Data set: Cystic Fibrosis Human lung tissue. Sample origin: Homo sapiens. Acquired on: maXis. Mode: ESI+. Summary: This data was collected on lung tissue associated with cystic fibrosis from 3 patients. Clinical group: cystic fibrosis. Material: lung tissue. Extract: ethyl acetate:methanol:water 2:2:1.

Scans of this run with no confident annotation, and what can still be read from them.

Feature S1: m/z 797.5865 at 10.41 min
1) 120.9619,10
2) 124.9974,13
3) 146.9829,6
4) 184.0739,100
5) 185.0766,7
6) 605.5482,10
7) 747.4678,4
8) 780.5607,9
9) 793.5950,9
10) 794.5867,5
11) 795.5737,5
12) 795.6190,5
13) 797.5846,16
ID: Best ion formula, uncertain: C45H83NO8P+.

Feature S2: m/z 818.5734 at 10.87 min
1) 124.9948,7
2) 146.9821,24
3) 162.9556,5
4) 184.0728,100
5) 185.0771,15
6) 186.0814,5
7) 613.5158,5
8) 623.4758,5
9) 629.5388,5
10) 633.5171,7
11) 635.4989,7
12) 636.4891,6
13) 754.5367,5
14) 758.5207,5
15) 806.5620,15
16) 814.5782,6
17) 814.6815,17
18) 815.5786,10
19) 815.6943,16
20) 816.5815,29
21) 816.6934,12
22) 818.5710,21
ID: Best ion formula, uncertain: C45H82NNaO8P+. This ion alone may not settle the call.

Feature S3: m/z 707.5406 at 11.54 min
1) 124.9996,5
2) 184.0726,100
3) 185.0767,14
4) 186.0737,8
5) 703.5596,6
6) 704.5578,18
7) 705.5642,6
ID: Likely the lipid PC 30:0 (C38H76NO8P, [M+H]+). What was isolated is the M+1 isotope of that ion.

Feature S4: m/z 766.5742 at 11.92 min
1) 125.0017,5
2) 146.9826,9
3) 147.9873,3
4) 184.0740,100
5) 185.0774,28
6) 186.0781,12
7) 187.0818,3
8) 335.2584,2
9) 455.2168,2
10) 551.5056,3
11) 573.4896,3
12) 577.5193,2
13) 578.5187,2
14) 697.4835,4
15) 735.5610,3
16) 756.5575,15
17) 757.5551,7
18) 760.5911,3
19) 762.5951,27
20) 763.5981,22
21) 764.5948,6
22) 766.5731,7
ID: Composition C44H81NO7P+; not identified further. This scan alone may not settle the call.

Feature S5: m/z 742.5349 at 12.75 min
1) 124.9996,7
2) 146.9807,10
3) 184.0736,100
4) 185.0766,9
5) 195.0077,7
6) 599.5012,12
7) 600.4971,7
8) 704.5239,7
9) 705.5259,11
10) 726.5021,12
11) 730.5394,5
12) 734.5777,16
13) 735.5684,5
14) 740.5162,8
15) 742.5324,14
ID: Ion C41H77NO8P+, likely [M+H]+ of C41H76NO8P; structure open.
Annotated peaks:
  704.5239 C38H75NO8P+ (C3H2 lost)
  726.5021 C40H73NO8P+ (CH4 lost)
  742.5324 C41H77NO8P+ precursor

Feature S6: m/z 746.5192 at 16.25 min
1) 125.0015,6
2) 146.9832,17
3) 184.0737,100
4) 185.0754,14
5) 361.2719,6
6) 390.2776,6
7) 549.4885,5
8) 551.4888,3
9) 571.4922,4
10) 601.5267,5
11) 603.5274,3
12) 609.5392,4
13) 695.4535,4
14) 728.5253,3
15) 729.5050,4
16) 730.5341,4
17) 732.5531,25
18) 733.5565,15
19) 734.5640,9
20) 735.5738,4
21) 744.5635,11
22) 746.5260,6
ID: Best ion formula, uncertain: C41H74NNaO7P+. This ion alone may not settle the call.

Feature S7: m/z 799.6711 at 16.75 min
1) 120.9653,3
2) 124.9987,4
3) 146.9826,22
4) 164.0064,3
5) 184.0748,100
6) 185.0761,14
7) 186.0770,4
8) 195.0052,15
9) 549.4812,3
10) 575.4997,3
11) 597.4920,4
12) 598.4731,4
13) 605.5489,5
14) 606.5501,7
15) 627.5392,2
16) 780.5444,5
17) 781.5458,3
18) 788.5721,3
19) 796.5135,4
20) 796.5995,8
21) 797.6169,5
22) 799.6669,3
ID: Ion C46H92N2O6P+, likely [M+H]+ of C46H91N2O6P; structure open. This scan alone may not settle the call.
